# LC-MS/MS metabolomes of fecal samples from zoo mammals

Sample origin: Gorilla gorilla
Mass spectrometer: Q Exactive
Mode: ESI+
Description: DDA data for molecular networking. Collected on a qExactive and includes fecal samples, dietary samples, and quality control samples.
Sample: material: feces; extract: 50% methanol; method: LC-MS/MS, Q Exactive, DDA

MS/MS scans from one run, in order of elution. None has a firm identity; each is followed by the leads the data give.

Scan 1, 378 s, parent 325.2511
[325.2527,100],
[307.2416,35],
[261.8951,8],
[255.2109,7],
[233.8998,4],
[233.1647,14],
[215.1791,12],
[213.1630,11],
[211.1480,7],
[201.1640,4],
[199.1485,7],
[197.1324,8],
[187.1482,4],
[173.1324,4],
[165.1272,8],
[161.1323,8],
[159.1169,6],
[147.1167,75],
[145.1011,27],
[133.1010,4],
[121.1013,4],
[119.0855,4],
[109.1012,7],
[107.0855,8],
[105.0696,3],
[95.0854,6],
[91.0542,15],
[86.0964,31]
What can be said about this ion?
Neutral losses: H2O to 307.2416. Fragments with one fitting formula: 173.1324 C13H17+, 165.1272 C11H17O+, 161.1323 C12H17+, 159.1169 C12H15+, 147.1167 C11H15+, 145.1011 C11H13+, 121.1013 C9H13+, 119.0855 C9H11+, 109.1012 C8H13+, 107.0855 C8H11+, 95.0854 C7H11+, 91.0542 C7H7+, 86.0964 C5H12N+.

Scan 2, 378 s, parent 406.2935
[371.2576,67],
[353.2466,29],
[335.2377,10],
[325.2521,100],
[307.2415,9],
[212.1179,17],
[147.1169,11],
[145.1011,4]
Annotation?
[M+NH4]+ of C24H36O4, probably 3,12-Diketocholanic acid, CC(CCC(=O)O)C1CCC2C3CCC4CC(=O)CCC4(C)C3CC(=O)C12C. Likely class: Steroids and steroid derivatives.
Peaks: 371.2576 = C24H35O3+; 353.2466 = C24H33O2+; 335.2377 = C24H31O+; 325.2521 = C23H33O+; 307.2415 = C23H31+; 147.1169 = C11H15+; 145.1011 = C11H13+
Possible structures for C24H36O4 [M+NH4]+ (probability): 3,12-Diketocholanic acid, CC(CCC(=O)O)C1CCC2C3CCC4CC(=O)CCC4(C)C3CC(=O)C12C (0.71); 3,7-Diketocholanic acid, CC(CCC(=O)O)C1CCC2C3C(=O)CC4CC(=O)CCC4(C)C3CCC12C (0.05); none of these (0.24)

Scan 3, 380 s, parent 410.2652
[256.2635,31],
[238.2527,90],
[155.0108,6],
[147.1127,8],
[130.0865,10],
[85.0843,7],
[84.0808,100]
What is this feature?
Probably LPE O-14:1, C19H40NO6P, as [M+H]+.
Peaks: 256.2635 = C16H34NO+; 238.2527 = C16H32N+; 155.0108 = C3H8O5P+; 130.0865 = C6H12NO2+; 84.0808 = C5H10N+

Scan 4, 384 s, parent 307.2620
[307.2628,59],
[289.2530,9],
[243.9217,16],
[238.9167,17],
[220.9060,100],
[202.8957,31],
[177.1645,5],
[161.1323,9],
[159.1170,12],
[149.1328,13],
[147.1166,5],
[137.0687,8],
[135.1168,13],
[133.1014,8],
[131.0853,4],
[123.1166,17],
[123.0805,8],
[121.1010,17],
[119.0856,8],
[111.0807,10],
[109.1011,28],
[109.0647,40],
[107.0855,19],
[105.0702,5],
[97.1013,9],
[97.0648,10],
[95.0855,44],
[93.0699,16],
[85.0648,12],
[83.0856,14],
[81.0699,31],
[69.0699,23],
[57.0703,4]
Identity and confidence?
Ion formula C20H35O2+; adduct and structure open.
Peaks: 307.2628 = precursor; 289.2530 = C20H33O+; 177.1645 = C13H21+; 161.1323 = C12H17+; 159.1170 = C12H15+; 149.1328 = C11H17+; 147.1166 = C11H15+; 135.1168 = C10H15+; 133.1014 = C10H13+; 131.0853 = C10H11+; 123.1166 = C9H15+; 123.0805 = C8H11O+; 121.1010 = C9H13+; 119.0856 = C9H11+; 111.0807 = C7H11O+; 109.1011 = C8H13+; 109.0647 = C7H9O+; 107.0855 = C8H11+; 105.0702 = C8H9+; 97.1013 = C7H13+; 97.0648 = C6H9O+; 95.0855 = C7H11+; 93.0699 = C7H9+; 85.0648 = C5H9O+; 83.0856 = C6H11+; 81.0699 = C6H9+; 69.0699 = C5H9+; 57.0703 = C4H9+

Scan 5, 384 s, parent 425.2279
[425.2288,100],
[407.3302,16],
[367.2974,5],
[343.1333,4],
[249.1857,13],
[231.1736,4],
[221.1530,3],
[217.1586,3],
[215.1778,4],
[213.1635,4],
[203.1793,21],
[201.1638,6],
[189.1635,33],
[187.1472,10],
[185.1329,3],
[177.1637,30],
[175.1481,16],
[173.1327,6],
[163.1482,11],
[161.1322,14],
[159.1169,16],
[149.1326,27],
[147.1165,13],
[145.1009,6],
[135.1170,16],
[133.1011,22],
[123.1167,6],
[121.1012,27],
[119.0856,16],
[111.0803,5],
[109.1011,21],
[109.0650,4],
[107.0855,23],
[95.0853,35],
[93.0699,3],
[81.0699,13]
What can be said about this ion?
Likely formula C24H34O5 ([M+Na]+, ion C24H34NaO5+).
Peaks: 425.2288 = precursor; 249.1857 = C16H25O2+; 231.1736 = C16H23O+; 221.1530 = C14H21O2+; 217.1586 = C15H21O+; 213.1635 = C16H21+; 203.1793 = C15H23+; 201.1638 = C15H21+; 189.1635 = C14H21+; 187.1472 = C14H19+; 185.1329 = C14H17+; 177.1637 = C13H21+; 175.1481 = C13H19+; 173.1327 = C13H17+; 163.1482 = C12H19+; 161.1322 = C12H17+; 159.1169 = C12H15+; 149.1326 = C11H17+; 147.1165 = C11H15+; 145.1009 = C11H13+; 135.1170 = C10H15+; 133.1011 = C10H13+; 123.1167 = C9H15+; 121.1012 = C9H13+; 119.0856 = C9H11+; 111.0803 = C7H11O+; 109.1011 = C8H13+; 109.0650 = C7H9O+; 107.0855 = C8H11+; 95.0853 = C7H11+; 93.0699 = C7H9+; 81.0699 = C6H9+
Possible structures for C24H34O5 [M+Na]+ (probability): Gamabufotalin, CC12CCC(O)CC1CCC1C2C(O)CC2(C)C(c3ccc(=O)oc3)CCC12O (0.08); Telocinobufagin, CC12CCC(O)CC1(O)CCC1C2CCC2(C)C(c3ccc(=O)oc3)CCC12O (0.04); CC12CCC(O)CC1CCC1C2CCC2(C)C(C34C=CC(=O)OC3O4)CCC12O (0.04); none of these (0.84)

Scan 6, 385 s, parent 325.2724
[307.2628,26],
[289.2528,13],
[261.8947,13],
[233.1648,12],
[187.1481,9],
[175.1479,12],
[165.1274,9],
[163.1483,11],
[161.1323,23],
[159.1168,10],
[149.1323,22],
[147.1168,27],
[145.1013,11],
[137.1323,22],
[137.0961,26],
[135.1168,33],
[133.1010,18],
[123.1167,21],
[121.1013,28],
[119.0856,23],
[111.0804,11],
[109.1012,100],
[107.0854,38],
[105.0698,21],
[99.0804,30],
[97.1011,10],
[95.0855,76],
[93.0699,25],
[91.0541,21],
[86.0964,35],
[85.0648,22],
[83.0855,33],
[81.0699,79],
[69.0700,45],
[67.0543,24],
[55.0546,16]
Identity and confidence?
Neutral losses: H2O to 307.2628, 2 H2O to 289.2528. Fragments with one fitting formula: 165.1274 C11H17O+, 163.1483 C12H19+, 149.1323 C11H17+, 137.1323 C10H17+, 137.0961 C9H13O+, 135.1168 C10H15+, 123.1167 C9H15+, 121.1013 C9H13+, 119.0856 C9H11+, 111.0804 C7H11O+, 109.1012 C8H13+, 107.0854 C8H11+, 105.0698 C8H9+, 99.0804 C6H11O+, 97.1011 C7H13+, 95.0855 C7H11+, 93.0699 C7H9+, 91.0541 C7H7+, 86.0964 C5H12N+, 85.0648 C5H9O+, 83.0855 C6H11+, 81.0699 C6H9+, 69.0700 C5H9+, 67.0543 C5H7+, 55.0546 C4H7+.

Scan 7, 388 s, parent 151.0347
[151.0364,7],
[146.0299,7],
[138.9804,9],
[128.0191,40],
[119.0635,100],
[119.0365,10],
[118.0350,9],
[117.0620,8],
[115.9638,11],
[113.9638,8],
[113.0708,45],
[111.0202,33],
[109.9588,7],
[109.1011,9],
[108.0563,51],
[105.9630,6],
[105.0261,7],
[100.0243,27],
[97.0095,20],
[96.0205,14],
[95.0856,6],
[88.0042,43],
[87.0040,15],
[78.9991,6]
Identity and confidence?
No confident match or formula.

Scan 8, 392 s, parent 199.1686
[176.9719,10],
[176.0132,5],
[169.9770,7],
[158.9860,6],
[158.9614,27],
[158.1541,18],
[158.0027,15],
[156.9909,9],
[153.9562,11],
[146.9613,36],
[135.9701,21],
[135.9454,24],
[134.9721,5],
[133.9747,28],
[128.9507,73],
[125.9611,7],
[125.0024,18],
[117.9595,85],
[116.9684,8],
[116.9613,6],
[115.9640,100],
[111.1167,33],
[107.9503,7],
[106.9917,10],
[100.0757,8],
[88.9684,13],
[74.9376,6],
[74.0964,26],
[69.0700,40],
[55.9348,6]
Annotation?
Tentative composition C12H23O2+. Much of the strong signal is not assigned to this ion.

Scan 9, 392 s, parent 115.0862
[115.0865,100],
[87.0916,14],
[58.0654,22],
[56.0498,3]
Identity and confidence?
Likely formula C5H10N2O ([M+H]+, ion C5H11N2O+).
Peaks: 115.0865 = precursor; 87.0916 = C4H11N2+; 58.0654 = C3H8N+; 56.0498 = C3H6N+
Possible structures for C5H10N2O [M+H]+ (probability): 1,3-Dimethyl-2-imidazolidinone, CN1CCN(C)C1=O (0.34); 1-methylpiperazin-2-one, CN1CCNCC1=O (0.07); none of these (0.59)

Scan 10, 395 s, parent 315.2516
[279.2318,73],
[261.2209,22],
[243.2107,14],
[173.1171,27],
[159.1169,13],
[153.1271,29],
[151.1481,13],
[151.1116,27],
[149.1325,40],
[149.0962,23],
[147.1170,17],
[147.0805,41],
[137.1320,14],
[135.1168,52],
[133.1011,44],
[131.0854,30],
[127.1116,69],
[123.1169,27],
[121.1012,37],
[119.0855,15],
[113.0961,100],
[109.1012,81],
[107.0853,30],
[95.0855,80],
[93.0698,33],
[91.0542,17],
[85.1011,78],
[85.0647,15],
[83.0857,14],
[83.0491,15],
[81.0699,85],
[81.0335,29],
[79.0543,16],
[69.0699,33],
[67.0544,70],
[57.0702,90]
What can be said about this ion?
Tentatively the lipid FA 18:1;O2 (C18H34O4, [M+H]+).
Peaks: 279.2318 = C18H31O2+; 261.2209 = C18H29O+; 243.2107 = C18H27+; 173.1171 = C9H17O3+; 159.1169 = C12H15+; 153.1271 = C10H17O+; 151.1481 = C11H19+; 151.1116 = C10H15O+; 149.1325 = C11H17+; 149.0962 = C10H13O+; 147.1170 = C11H15+; 147.0805 = C10H11O+; 137.1320 = C10H17+; 135.1168 = C10H15+; 133.1011 = C10H13+; 131.0854 = C10H11+; 127.1116 = C8H15O+; 123.1169 = C9H15+; 121.1012 = C9H13+; 119.0855 = C9H11+; 113.0961 = C7H13O+; 109.1012 = C8H13+; 107.0853 = C8H11+; 95.0855 = C7H11+; 93.0698 = C7H9+; 91.0542 = C7H7+; 85.1011 = C6H13+; 85.0647 = C5H9O+; 83.0857 = C6H11+; 83.0491 = C5H7O+; 81.0699 = C6H9+; 81.0335 = C5H5O+; 79.0543 = C6H7+; 69.0699 = C5H9+; 67.0544 = C5H7+; 57.0702 = C4H9+

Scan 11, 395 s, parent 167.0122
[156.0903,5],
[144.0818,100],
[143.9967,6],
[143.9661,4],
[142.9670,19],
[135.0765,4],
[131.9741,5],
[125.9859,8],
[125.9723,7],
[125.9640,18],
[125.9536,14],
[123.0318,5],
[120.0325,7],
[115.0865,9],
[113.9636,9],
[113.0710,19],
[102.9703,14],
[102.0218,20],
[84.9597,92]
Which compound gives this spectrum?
Probably not a sample metabolite as such: calcium adduct ion, CaC5H7N2O2+.

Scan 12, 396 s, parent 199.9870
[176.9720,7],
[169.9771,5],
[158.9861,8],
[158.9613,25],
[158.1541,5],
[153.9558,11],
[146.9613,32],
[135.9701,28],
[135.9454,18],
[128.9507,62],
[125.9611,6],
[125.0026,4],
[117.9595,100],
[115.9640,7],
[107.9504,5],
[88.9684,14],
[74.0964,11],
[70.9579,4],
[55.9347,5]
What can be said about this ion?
Reads as inorganic or metal-containing ion.

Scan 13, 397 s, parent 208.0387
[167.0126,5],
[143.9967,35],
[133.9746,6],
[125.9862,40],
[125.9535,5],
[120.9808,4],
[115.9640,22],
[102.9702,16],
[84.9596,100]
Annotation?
Probably not a sample metabolite as such: calcium adduct ion, CaC7H10N3O2+.

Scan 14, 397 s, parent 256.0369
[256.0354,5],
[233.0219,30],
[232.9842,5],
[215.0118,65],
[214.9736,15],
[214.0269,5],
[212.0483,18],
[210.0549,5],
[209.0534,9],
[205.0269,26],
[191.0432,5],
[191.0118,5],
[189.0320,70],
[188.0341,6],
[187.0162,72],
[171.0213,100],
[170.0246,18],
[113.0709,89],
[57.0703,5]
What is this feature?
Neutral losses: CO2 to 212.0483. Fragments with one fitting formula: 113.0709 C5H9N2O+.

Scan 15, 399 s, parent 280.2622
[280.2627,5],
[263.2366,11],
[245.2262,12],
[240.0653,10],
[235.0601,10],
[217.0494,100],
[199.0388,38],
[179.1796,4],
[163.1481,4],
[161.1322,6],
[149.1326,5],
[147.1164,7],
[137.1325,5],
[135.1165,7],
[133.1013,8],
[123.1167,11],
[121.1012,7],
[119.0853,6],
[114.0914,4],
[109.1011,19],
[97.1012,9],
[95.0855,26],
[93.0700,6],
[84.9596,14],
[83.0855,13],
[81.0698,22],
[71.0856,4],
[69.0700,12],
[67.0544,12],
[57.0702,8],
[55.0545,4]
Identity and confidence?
Ion formula C18H34NO+; adduct and structure open. This ion alone may not settle the call. Much of the strong signal is not assigned to this ion.

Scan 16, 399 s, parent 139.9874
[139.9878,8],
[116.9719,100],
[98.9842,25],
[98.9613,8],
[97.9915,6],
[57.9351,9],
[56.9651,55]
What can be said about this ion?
Reads as inorganic or metal-containing ion.
